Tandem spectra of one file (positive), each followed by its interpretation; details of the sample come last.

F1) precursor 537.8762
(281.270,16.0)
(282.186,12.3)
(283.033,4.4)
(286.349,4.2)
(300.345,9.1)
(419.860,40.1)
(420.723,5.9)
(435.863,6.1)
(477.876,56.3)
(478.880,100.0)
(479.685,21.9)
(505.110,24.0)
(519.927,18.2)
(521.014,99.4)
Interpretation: Reads as inorganic or metal-containing ion. A better scan would help confirm this. Retention time: 81.8 min.

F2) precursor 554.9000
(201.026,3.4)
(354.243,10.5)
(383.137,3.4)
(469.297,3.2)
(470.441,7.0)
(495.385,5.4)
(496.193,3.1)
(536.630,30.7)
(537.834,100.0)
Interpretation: Reads as inorganic or metal-containing ion. Retention time: 83.2 min.

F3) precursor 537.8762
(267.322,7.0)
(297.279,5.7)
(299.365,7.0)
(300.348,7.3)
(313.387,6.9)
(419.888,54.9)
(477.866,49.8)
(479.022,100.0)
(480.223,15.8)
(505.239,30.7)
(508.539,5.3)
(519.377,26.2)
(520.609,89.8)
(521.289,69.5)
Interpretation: Reads as inorganic or metal-containing ion. A better scan would help confirm this. Retention time: 79.7 min.

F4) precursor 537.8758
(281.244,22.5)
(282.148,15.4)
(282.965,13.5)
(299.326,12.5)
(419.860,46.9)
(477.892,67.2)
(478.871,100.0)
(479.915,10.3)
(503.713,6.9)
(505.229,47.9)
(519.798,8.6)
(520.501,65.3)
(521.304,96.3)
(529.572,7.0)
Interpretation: Reads as inorganic or metal-containing ion. A better scan would help confirm this. Retention time: 78.6 min.

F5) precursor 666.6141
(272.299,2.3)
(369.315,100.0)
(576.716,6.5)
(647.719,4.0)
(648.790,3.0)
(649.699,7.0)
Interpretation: Unassigned. Retention time: 73.3 min.

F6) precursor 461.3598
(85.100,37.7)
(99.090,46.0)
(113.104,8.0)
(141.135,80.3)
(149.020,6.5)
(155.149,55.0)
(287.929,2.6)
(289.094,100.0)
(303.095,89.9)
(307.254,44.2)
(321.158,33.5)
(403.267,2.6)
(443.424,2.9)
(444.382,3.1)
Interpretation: Fragments with one fitting formula: 99.090 C5H11N2+, 85.100 C6H13+. Retention time: 80.2 min.

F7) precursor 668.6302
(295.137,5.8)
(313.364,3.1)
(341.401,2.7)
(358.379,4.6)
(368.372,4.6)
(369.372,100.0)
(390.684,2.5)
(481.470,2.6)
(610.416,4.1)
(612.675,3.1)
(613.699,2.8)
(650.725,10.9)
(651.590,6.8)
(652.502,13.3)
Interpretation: No confident match or formula. Retention time: 74.0 min.

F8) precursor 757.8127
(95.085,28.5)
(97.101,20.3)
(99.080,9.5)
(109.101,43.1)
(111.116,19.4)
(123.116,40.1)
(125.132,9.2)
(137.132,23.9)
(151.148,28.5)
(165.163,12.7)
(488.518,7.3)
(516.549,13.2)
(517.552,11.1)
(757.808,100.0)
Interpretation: Fragments with one fitting formula: 165.163 C12H21+, 151.148 C11H19+, 137.132 C10H17+, 125.132 C9H17+, 123.116 C9H15+, 111.116 C8H15+, 109.101 C8H13+, 97.101 C7H13+, 95.085 C7H11+. Retention time: 73.8 min.

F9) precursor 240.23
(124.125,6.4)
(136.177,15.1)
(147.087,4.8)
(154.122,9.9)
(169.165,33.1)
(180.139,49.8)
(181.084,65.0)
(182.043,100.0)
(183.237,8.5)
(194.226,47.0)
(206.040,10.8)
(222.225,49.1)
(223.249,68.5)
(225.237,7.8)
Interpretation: Fragments with one fitting formula: 154.122 C9H16NO+. Retention time: 78.7 min.

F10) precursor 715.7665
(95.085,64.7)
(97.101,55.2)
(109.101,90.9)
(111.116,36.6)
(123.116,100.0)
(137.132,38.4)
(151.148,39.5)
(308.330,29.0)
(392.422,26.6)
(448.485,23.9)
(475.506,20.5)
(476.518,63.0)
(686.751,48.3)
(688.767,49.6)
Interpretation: Fragments with one fitting formula: 151.148 C11H19+, 137.132 C10H17+, 123.116 C9H15+, 111.116 C8H15+, 109.101 C8H13+, 97.101 C7H13+, 95.085 C7H11+. Retention time: 73.0 min.

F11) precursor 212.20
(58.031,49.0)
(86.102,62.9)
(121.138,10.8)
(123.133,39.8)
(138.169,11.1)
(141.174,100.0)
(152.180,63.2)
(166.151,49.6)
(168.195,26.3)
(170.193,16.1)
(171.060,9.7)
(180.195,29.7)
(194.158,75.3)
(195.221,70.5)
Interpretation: No annotation. Retention time: 77.5 min.

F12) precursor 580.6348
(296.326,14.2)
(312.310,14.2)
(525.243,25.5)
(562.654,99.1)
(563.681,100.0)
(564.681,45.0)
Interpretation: Reads as inorganic or metal-containing ion. Retention time: 83.3 min.

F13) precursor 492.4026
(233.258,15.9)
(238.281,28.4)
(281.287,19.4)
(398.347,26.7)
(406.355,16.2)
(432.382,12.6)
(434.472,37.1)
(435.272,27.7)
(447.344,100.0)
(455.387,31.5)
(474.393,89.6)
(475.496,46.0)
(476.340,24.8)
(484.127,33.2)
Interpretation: No confident match or formula. Retention time: 80.2 min.

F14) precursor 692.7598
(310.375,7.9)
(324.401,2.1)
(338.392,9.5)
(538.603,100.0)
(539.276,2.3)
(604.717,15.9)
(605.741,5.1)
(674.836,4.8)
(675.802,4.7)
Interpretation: Reads as inorganic or metal-containing ion. A better scan would help confirm this. Retention time: 77.8 min.

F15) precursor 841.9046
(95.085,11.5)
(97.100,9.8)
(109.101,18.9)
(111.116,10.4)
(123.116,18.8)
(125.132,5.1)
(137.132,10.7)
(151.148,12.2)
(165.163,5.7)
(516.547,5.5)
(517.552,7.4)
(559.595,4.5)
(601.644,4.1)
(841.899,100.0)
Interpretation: Fragments with one fitting formula: 165.163 C12H21+, 151.148 C11H19+, 137.132 C10H17+, 125.132 C9H17+, 123.116 C9H15+, 111.116 C8H15+, 109.101 C8H13+, 97.100 C7H13+, 95.085 C7H11+. Retention time: 75.1 min.

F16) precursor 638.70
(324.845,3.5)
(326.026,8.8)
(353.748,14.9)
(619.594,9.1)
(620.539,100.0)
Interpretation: Reads as inorganic or metal-containing ion. Retention time: 73.1 min.

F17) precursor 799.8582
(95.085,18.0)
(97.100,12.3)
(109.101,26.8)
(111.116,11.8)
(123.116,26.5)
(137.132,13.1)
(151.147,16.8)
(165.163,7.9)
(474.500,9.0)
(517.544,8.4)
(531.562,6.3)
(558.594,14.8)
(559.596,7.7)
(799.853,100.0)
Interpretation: Fragments with one fitting formula: 165.163 C12H21+, 151.147 C11H19+, 137.132 C10H17+, 123.116 C9H15+, 111.116 C8H15+, 109.101 C8H13+, 97.100 C7H13+, 95.085 C7H11+. Retention time: 74.5 min.

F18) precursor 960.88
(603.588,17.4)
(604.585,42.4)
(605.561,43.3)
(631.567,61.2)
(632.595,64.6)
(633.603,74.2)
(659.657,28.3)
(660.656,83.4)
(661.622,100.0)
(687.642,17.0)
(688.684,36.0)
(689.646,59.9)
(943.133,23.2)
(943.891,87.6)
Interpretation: Tentative composition C61H116NO6+. The selected precursor is its M+2 isotope peak. Retention time: 73.5 min.

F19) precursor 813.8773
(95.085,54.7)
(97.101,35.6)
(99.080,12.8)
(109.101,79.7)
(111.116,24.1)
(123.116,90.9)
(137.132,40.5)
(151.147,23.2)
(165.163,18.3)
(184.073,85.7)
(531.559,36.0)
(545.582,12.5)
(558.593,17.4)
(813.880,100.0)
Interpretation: Fragments with one fitting formula: 165.163 C12H21+, 151.147 C11H19+, 137.132 C10H17+, 123.116 C9H15+, 111.116 C8H15+, 109.101 C8H13+, 97.101 C7H13+, 95.085 C7H11+. Retention time: 74.7 min.

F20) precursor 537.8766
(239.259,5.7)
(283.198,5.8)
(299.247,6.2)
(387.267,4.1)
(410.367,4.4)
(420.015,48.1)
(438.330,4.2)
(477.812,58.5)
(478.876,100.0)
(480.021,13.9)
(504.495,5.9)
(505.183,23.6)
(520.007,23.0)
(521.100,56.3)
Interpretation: Reads as inorganic or metal-containing ion. A better scan would help confirm this. Retention time: 82.9 min.

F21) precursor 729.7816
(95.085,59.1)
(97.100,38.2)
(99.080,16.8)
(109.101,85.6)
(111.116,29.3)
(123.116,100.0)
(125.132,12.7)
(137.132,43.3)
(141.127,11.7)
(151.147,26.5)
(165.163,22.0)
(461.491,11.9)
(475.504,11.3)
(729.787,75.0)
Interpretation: Fragments with one fitting formula: 165.163 C12H21+, 151.147 C11H19+, 141.127 C9H17O+, 137.132 C10H17+, 125.132 C9H17+, 123.116 C9H15+, 111.116 C8H15+, 109.101 C8H13+, 97.100 C7H13+, 95.085 C7H11+. Retention time: 73.4 min.

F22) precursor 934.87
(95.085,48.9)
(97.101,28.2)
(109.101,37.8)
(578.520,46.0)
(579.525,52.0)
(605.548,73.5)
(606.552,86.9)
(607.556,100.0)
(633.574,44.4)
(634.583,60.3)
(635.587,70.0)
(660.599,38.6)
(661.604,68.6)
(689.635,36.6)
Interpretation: Fragments with one fitting formula: 109.101 C8H13+, 97.101 C7H13+, 95.085 C7H11+. Retention time: 73.4 min.

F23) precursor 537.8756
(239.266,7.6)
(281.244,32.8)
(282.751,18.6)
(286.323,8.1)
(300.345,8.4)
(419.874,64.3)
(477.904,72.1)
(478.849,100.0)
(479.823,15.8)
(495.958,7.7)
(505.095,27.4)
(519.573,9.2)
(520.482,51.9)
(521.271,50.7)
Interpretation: Reads as inorganic or metal-containing ion. A better scan would help confirm this. Retention time: 80.7 min.

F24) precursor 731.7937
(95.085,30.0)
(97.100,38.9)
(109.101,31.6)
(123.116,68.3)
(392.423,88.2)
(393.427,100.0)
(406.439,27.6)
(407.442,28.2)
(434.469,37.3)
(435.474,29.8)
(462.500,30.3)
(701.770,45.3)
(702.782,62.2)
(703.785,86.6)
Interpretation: Fragments with one fitting formula: 123.116 C9H15+, 109.101 C8H13+, 97.100 C7H13+, 95.085 C7H11+. Retention time: 73.9 min.

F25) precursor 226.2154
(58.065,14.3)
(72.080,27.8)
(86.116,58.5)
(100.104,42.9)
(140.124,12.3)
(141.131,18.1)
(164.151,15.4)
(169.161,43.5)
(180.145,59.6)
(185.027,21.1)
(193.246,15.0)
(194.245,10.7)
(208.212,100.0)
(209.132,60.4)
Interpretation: Fragments with one fitting formula: 72.080 C4H10N+, 58.065 C3H8N+. Retention time: 82.8 min.

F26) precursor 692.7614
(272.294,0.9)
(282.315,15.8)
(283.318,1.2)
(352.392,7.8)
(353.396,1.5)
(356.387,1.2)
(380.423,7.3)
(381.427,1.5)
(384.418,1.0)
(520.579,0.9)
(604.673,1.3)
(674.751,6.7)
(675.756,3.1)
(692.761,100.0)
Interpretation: No confident match or formula. Retention time: 75.7 min.

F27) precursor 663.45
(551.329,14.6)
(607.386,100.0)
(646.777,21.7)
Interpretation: Unassigned. Retention time: 79.5 min.

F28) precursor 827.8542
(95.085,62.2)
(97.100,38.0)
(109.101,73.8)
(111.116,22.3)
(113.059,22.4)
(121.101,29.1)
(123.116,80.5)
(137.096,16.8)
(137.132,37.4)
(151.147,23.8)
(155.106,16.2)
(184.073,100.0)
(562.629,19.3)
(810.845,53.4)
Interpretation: Fragments with one fitting formula: 151.147 C11H19+, 137.132 C10H17+, 137.096 C9H13O+, 123.116 C9H15+, 121.101 C9H13+, 111.116 C8H15+, 109.101 C8H13+, 97.100 C7H13+, 95.085 C7H11+. Retention time: 72.9 min.

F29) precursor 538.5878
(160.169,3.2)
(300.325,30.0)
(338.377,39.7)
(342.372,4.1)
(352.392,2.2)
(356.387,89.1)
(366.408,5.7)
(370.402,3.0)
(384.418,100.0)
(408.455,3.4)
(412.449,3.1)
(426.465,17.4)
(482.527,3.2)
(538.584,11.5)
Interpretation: No confident match or formula. Retention time: 73.8 min.

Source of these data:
Organism: Homo sapiens
MS platform: LTQ Orbitrap Velos
Study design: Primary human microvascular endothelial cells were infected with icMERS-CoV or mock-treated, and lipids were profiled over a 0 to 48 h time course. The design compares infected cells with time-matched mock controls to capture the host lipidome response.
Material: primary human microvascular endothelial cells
Extract: MPLEx chloroform phase (lipids)
Time: 48 h
Treatment: mock infection
Method: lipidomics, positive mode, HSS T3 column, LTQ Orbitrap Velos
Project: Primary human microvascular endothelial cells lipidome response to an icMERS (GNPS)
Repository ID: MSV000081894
